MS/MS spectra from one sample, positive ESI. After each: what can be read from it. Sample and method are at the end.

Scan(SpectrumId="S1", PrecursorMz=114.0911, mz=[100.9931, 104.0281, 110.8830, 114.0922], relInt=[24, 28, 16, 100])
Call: Tentative composition C6H12NO+. Eluted at 4.4 min.

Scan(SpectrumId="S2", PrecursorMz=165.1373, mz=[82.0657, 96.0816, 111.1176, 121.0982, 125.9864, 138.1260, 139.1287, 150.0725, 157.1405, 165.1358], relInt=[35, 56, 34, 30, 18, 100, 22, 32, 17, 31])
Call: Tentative composition C10H17N2+. This scan alone may not settle the call. Much of the strong signal is not assigned to this ion. Eluted at 4.4 min.

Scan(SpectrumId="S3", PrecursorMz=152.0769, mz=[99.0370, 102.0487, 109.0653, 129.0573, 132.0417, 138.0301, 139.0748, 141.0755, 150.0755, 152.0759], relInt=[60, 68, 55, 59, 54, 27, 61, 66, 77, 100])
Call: Formula: undetermined. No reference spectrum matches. Eluted at 4.4 min.

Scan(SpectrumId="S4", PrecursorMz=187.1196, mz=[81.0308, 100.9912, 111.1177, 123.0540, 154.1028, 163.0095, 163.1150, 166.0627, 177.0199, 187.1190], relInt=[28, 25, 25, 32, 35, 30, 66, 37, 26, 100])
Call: Composition C10H16N2Na+; not identified further. Another ion of the same compound would help confirm this. Much of the strong signal is not assigned to this ion. Eluted at 4.4 min.

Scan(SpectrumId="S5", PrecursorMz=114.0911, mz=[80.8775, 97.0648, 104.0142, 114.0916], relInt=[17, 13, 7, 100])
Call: Composition C6H12NO+; not identified further. Eluted at 4.6 min.

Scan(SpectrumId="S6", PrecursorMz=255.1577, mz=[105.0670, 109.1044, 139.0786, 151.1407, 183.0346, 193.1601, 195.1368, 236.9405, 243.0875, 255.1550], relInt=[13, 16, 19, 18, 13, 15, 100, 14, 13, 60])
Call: Neutral losses: C2H4O2 to 195.1368. Formula: undetermined. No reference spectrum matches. Eluted at 4.7 min.

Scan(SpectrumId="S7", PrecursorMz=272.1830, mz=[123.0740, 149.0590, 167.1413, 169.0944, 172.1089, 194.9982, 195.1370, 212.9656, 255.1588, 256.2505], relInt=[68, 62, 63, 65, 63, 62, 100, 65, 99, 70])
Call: Tentative composition C14H26NO4+. This scan alone may not settle the call. Much of the strong signal is not assigned to this ion. Eluted at 4.7 min.

Scan(SpectrumId="S8", PrecursorMz=447.1989, mz=[105.0756, 132.0326, 133.0634, 134.0665, 151.0708, 182.1291, 279.1245, 297.1292, 298.1308, 429.1980], relInt=[11, 12, 100, 15, 12, 11, 26, 24, 13, 16], ann=["", "", "C9H9O+", "", "", "", "", "C13H22NaO6+", "", ""])
Call: Tentatively Didrovaltrate, CC(=O)OC1CC2C(COC(=O)CC(C)C)=COC(OC(=O)CC(C)C)C2C12CO2 (C22H32O8, [M+Na]+). Confidence 0.62. Eluted at 4.7 min.
Structure candidates for C22H32O8 [M+Na]+, most likely first: 0.62 Didrovaltrate, CC(=O)OC1CC2C(COC(=O)CC(C)C)=COC(OC(=O)CC(C)C)C2C12CO2 | 0.38 not listed

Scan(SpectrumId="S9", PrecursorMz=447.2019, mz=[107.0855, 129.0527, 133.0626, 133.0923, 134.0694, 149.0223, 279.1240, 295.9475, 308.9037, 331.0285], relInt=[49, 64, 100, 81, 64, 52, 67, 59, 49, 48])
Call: By mass alone: 107.0855 C8H11+. Formula: undetermined. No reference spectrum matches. Eluted at 4.9 min.

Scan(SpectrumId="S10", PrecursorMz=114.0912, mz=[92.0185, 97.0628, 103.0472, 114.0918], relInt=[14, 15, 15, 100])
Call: Composition C6H12NO+; not identified further. This scan alone may not settle the call. Eluted at 5.1 min.

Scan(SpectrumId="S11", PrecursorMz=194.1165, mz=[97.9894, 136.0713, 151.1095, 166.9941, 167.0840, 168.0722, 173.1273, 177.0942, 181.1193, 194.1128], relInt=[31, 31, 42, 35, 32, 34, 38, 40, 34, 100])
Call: Formula: undetermined. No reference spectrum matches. Eluted at 5.3 min.

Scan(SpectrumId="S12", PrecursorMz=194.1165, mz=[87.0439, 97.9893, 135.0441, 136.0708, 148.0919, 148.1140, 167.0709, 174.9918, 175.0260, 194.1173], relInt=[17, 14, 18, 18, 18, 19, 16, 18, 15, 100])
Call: Tentative composition C11H16NO2+. This scan alone may not settle the call. Eluted at 5.5 min.

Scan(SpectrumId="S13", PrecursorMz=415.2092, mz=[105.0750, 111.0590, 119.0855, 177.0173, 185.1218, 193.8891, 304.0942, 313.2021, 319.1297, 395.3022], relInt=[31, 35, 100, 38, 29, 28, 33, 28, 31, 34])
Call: Tentative composition C24H31O6+. This scan alone may not settle the call. Much of the strong signal is not assigned to this ion. Eluted at 5.6 min.

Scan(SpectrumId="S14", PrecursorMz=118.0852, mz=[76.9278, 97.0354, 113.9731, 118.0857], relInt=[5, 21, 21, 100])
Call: Tentative composition C5H12NO2+. This scan alone may not settle the call. Eluted at 5.6 min.

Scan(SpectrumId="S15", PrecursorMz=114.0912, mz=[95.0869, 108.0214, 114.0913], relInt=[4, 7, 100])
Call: Tentative composition C6H12NO+. This scan alone may not settle the call. Eluted at 5.8 min.

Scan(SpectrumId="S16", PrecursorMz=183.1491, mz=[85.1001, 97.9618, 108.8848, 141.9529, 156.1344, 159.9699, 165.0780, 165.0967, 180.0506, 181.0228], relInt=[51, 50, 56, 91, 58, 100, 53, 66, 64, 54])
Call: By mass alone: 85.1001 C6H13+. Formula: undetermined. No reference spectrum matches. Eluted at 5.8 min.

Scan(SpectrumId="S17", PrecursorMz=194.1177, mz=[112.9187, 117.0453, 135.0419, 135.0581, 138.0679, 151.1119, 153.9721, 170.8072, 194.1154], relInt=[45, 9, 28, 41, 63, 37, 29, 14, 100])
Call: Tentative composition C11H16NO2+. This scan alone may not settle the call. Eluted at 6.0 min.

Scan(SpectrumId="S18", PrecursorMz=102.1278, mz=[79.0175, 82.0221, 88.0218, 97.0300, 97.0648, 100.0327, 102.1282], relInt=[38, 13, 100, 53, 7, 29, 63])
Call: Tentative composition C6H16N+. The call may need more than this one scan. Much of the strong signal is not assigned to this ion. Eluted at 6.0 min.

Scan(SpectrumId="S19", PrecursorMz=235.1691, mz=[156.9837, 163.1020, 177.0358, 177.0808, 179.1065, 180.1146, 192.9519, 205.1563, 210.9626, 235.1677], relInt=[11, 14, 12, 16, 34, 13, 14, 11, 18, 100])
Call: Tentative composition C15H23O2+. Eluted at 6.0 min.

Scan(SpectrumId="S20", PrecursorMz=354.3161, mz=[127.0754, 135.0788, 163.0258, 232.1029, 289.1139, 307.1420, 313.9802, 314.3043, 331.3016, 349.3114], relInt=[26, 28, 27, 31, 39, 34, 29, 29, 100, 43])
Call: By mass alone: 127.0754 C7H11O2+. Formula: undetermined. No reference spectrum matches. Eluted at 6.1 min.

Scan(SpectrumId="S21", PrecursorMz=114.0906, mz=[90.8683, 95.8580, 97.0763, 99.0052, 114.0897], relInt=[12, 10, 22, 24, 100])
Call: Tentative composition C6H12NO+. Eluted at 6.2 min.

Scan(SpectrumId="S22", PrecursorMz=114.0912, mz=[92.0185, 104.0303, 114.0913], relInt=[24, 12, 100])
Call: Composition C6H12NO+; not identified further. This scan alone may not settle the call. Eluted at 6.3 min.

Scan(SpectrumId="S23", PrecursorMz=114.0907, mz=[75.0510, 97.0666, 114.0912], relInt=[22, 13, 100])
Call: Composition C6H12NO+; not identified further. This scan alone may not settle the call. Eluted at 6.4 min.

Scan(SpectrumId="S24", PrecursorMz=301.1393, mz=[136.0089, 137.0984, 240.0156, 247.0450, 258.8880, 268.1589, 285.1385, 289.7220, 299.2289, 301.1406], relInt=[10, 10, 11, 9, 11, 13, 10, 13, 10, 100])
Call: Composition C16H22NaO4+; not identified further. Another ion of the same compound would help confirm this. Eluted at 6.4 min.

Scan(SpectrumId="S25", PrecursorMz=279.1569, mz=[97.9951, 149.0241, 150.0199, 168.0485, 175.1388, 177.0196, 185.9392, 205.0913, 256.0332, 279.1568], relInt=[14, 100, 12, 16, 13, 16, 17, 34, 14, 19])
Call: Composition C16H23O4+; not identified further. This scan alone may not settle the call. Much of the strong signal is not assigned to this ion. Eluted at 6.4 min.

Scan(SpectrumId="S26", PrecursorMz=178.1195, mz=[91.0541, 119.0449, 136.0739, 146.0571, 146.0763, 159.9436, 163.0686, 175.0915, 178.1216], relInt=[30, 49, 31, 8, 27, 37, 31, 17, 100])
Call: Neutral losses: C3H6 to 136.0739. Formula: undetermined. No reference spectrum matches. Eluted at 6.4 min.

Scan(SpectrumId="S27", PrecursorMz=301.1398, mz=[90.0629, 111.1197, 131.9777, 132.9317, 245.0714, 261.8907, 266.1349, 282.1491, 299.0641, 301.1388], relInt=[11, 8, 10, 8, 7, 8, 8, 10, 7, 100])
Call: Composition C16H22NaO4+; not identified further. Another ion of the same compound would help confirm this. Eluted at 6.4 min.

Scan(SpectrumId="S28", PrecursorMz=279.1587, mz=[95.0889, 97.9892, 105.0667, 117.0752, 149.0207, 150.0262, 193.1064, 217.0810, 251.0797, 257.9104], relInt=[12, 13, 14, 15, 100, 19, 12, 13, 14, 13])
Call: Likely formula C16H22O4 ([M+H]+, ion C16H23O4+). Much of the strong signal is not assigned to this ion. Eluted at 6.4 min.

Scan(SpectrumId="S29", PrecursorMz=427.3894, mz=[228.1134, 270.9794, 293.0821, 324.3229, 325.3314, 363.1859, 385.2022, 425.2870, 425.3696, 427.3858], relInt=[11, 14, 11, 100, 42, 12, 11, 16, 20, 17], ann=["", "", "", "C21H42NO+", "", "", "", "", "", "precursor"])
Call: Tentative composition C25H51N2O3+. Confidence 0.57. Eluted at 6.5 min.
Structure candidates for C25H50N2O3 [M+H]+, most likely first: 0.38 carboxymethyl-dimethyl-[3-(octadecanoylamino)propyl]azanium, CCCCCCCCCCCCCCCCCC(=O)NCCC[N+](C)(C)CC(=O)[O-] | 0.06 CC(C)CCCCCCCCCCCCCCC(=O)NCCC[N+](C)(C)CC(=O)[O-] | 0.56 not listed

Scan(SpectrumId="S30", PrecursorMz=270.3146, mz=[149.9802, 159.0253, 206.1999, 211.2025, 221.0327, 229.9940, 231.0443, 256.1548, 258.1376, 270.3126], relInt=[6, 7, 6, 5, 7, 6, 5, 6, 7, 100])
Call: Tentative composition C18H40N+. Eluted at 6.6 min.

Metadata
Source: Homo sapiens
MS platform: maXis
Material: skin swab, pinky finger
Extract: ethanol-water (1:1)
Method: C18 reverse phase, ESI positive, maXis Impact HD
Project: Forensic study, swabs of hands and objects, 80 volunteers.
Keywords: Forensic, Objects, Human habitat, Hands, Skin, Swab
